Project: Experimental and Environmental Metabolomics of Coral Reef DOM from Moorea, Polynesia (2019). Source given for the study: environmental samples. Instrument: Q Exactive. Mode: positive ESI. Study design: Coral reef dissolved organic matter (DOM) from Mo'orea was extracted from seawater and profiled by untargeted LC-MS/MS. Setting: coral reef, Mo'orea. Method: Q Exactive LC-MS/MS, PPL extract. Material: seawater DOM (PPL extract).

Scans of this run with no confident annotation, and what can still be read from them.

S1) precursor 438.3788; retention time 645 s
85.101=677 (C6H13+)
87.044=72 (C4H7O2+)
89.060=999
99.117=86 (C7H15+)
103.039=395 (C4H7O3+)
103.075=86 (C5H11O2+)
131.107=104 (C7H15O2+)
133.086=367
141.164=109 (C10H21+)
177.112=237
195.123=217 (C8H19O5+)
199.206=65 (C13H27O+)
227.201=885 (C14H27O2+)
229.216=205 (C14H29O2+)
243.196=94
243.232=126
273.243=104
393.322=651 (C21H45O6+)
ID: C23H52NO6+; most likely C23H48O6 as [M+NH4]+. No structure assigned.

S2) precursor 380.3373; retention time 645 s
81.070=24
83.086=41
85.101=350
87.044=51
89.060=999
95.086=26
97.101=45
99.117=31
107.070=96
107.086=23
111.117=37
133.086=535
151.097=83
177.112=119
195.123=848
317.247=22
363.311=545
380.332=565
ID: Mass differences fit NH3 to 363.311. Small ions: 151.097 C6H15O4+, 133.086 C6H13O3+, 107.070 C4H11O3+, 89.060 C4H9O2+, 87.044 C4H7O2+, 85.101 C6H13+. Possible markers: 133.086 (polyethylene glycol unit), 89.060 (polyethylene glycol unit). No formula scored well. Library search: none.

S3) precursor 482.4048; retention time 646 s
85.101=220 (C6H13+)
87.044=51 (C4H7O2+)
89.060=422
99.117=34
103.039=61 (C4H7O3+)
103.076=34
109.101=38
117.091=39
131.107=46 (C7H15O2+)
133.086=185
141.164=35
177.113=56
227.201=999 (C14H27O2+)
229.217=96 (C14H29O2+)
239.149=42 (C10H23O6+)
273.242=55
437.349=133
482.407=142 (C25H56NO7+ precursor)
ID: C25H56NO7+; most likely C25H52O7 as [M+NH4]+. No structure assigned.
Candidates for C25H52O7 [M+NH4]+, with the chance of each: 0.46 CCCCCCCCCCCCCOCCOCCOCCOCCOCCOCCO; 0.04 CC(C)CCCCCCCCCCOCCOCCOCCOCCOCCOCCO; 0.50 other

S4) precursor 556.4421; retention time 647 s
83.086=79 (C6H11+)
85.101=701 (C6H13+)
87.044=97 (C4H7O2+)
87.081=39
89.060=999 (C4H9O2+)
97.101=26
99.117=76 (C7H15+)
103.075=30
117.091=169 (C6H13O2+)
131.107=75 (C7H15O2+)
133.086=176 (C6H13O3+)
141.164=107 (C10H21+)
161.117=37
175.133=47 (C9H19O3+)
177.112=85 (C8H17O4+)
185.190=92 (C12H25O+)
229.216=213 (C14H29O2+)
273.243=174 (C16H33O3+)
ID: [M+NH4]+ of C28H58O9; a weak lead is Octaethylene glycol monododecyl ether, CCCCCCCCCCCCOCCOCCOCCOCCOCCOCCOCCOCCO or something close to it.

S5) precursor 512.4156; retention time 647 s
83.086=80 (C6H11+)
85.101=810 (C6H13+)
87.044=99 (C4H7O2+)
87.081=50 (C5H11O+)
89.060=999 (C4H9O2+)
99.117=98 (C7H15+)
103.075=38
117.091=178 (C6H13O2+)
131.107=98 (C7H15O2+)
133.086=165 (C6H13O3+)
141.164=125 (C10H21+)
175.133=62 (C9H19O3+)
177.112=68 (C8H17O4+)
185.190=118 (C12H25O+)
221.139=33
229.216=211 (C14H29O2+)
273.243=238 (C16H33O3+)
495.389=46 (C26H55O8+)
ID: [M+NH4]+ of C26H54O8; a weak lead is Dodecylheptaglycol, CCCCCCCCCCCCOCCOCCOCCOCCOCCOCCOCCO or something close to it.

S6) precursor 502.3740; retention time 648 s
85.101=216 (C6H13+)
87.044=84 (C4H7O2+)
89.060=999
93.070=62 (C7H9+)
121.065=588 (C8H9O+)
133.086=689
147.081=135 (C10H11O+)
149.096=67 (C10H13O+)
163.112=48 (C11H15O+)
165.091=428 (C10H13O2+)
177.112=164
209.117=148 (C12H17O3+)
247.206=269 (C17H27O+)
271.154=57 (C14H23O5+)
291.232=386
335.258=53
359.207=482 (C18H31O7+)
485.348=287 (C27H49O7+)
ID: [M+NH4]+ of C27H48O7; a weak lead is CCCCCCCCCc1ccc(OCCOCCOCCOCCOCCOCCO)cc1 or something close to it.
Candidates for C27H48O7 [M+NH4]+, with the chance of each: 0.21 CCCCCCC(C)(C)c1ccc(OCCOCCOCCOCCOCCOCCO)cc1; 0.14 CCCCCCCCCc1ccc(OCCOCCOCCOCCOCCOCCO)cc1; 0.65 other

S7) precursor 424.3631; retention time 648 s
83.086=99 (C6H11+)
85.101=863 (C6H13+)
87.044=82 (C4H7O2+)
89.060=999
99.117=111 (C7H15+)
103.075=54 (C5H11O2+)
117.091=84 (C6H13O2+)
133.086=631
141.164=133 (C10H21+)
175.133=58 (C9H19O3+)
185.190=132 (C12H25O+)
191.128=72 (C9H19O4+)
229.216=76 (C14H29O2+)
239.149=142 (C10H23O6+)
267.181=65 (C12H27O6+)
273.242=194
349.295=214 (C19H41O5+)
407.337=175 (C22H47O6+)
ID: Likely Laureth-5, CCCCCCCCCCCCOCCOCCOCCOCCOCCO or a close isomer (C22H46O6, [M+NH4]+).

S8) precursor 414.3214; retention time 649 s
85.101=171 (C6H13+)
89.060=451
93.070=76 (C7H9+)
95.049=23
121.065=632 (C8H9O+)
133.086=259
147.081=60 (C10H11O+)
165.091=439 (C10H13O2+)
177.112=60
183.102=42 (C10H15O3+)
209.117=119 (C12H17O3+)
227.128=34
247.206=61
271.154=999 (C14H23O5+)
291.232=70
397.295=91 (C23H41O5+)
ID: C23H44NO5+; most likely C23H40O5 as [M+NH4]+. No structure assigned.
Candidates for C23H40O5 [M+NH4]+, with the chance of each: 0.30 CCCCCCC(C)(C)c1ccc(OCCOCCOCCOCCO)cc1; 0.70 other

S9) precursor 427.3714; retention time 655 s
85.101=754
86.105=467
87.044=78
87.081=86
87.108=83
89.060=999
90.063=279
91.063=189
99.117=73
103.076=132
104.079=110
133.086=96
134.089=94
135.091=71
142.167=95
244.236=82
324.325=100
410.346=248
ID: Mass differences fit NH3 to 410.346. Small ions: 133.086 C6H13O3+, 103.076 C5H11O2+, 99.117 C7H15+, 89.060 C4H9O2+, 87.081 C5H11O+, 87.044 C4H7O2+, 85.101 C6H13+. Possible markers: 89.060 (polyethylene glycol unit). No formula scored well. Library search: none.

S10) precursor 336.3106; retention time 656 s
83.086=114 (C6H11+)
85.101=999 (C6H13+)
87.081=109 (C5H11O+)
89.060=389
99.117=86 (C7H15+)
103.075=758 (C5H11O2+)
117.091=931 (C6H13O2+)
133.086=64
141.164=88 (C10H21+)
145.122=196 (C8H17O2+)
151.097=462 (C6H15O4+)
161.117=115 (C8H17O3+)
179.128=81 (C8H19O4+)
185.190=58
203.201=62 (C12H27O2+)
243.232=273 (C15H31O2+)
301.274=79 (C18H37O3+)
319.284=452 (C18H39O4+)
ID: [M+NH4]+ of C18H38O4; a weak lead is Triethylene Glycol Monododecyl Ether, CCCCCCCCCCCCOCCOCCOCCO or something close to it.

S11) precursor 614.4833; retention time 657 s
83.086=73 (C6H11+)
85.101=661 (C6H13+)
87.044=116 (C4H7O2+)
87.081=32
89.060=999 (C4H9O2+)
97.101=30
99.117=75 (C7H15+)
117.091=159 (C6H13O2+)
131.107=70 (C7H15O2+)
133.086=231 (C6H13O3+)
141.164=100 (C10H21+)
161.117=31
175.133=48 (C9H19O3+)
177.112=85 (C8H17O4+)
185.190=85 (C12H25O+)
227.201=36
229.216=203 (C14H29O2+)
273.243=180 (C16H33O3+)
ID: C31H68NO10+; most likely C31H64O10 as [M+NH4]+. No structure assigned.
Candidates for C31H64O10 [M+NH4]+, with the chance of each: 0.18 CCCCCCCCCCOCCOCCOCCOCCOCCOCCOCCOCCOCCOC(C)C; 0.82 other

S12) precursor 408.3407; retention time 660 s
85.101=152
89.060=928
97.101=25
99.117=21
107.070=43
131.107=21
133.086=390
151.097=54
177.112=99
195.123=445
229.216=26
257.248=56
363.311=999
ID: C22H47O6+; most likely C22H46O6 as [M+H]+. No structure assigned. The selected precursor is its M+1 isotope peak.

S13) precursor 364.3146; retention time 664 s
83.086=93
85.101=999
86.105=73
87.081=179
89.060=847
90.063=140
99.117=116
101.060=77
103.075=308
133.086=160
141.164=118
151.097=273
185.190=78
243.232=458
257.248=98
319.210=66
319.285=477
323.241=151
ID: Ion formula probably C20H43O5+. The selected precursor is its M+1 isotope peak.

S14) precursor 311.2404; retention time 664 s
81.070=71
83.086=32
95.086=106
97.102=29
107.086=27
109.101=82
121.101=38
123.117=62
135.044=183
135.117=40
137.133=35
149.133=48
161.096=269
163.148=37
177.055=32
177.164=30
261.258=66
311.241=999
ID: Small ions: 163.148 C12H19+, 149.133 C11H17+, 137.133 C10H17+, 135.117 C10H15+, 123.117 C9H15+, 121.101 C9H13+, 109.101 C8H13+, 107.086 C8H11+, 97.102 C7H13+, 95.086 C7H11+, 83.086 C6H11+, 81.070 C6H9+. No formula scored well. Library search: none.

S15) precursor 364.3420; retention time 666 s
83.086=121 (C6H11+)
85.101=999 (C6H13+)
86.105=85
87.081=133 (C5H11O+)
89.060=864
90.063=130
99.117=79 (C7H15+)
101.060=100 (C5H9O2+)
103.075=306 (C5H11O2+)
107.070=79 (C4H11O3+)
133.086=150
141.164=90 (C10H21+)
151.097=410 (C6H15O4+)
185.190=71 (C12H25O+)
243.232=397
315.196=70
319.285=413 (C18H39O4+)
323.241=218
ID: C20H46NO4+; most likely C20H42O4 as [M+NH4]+. No structure assigned.
Candidates for C20H42O4 [M+NH4]+, with the chance of each: 0.12 2-[2-(2-tetradecoxyethoxy)ethoxy]ethanol, CCCCCCCCCCCCCCOCCOCCOCCO; 0.88 other
